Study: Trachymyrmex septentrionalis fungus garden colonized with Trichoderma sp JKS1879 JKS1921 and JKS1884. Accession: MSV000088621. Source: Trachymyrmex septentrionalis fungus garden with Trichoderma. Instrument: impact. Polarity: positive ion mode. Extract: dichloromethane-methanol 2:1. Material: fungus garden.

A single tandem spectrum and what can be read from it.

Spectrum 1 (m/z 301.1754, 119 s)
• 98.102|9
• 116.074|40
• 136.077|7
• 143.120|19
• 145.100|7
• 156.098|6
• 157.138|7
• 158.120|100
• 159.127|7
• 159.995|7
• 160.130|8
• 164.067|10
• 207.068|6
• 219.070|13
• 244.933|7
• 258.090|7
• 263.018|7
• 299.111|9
Ion formula probably C14H25N2O5+. Much of the strong signal is not assigned to this ion.
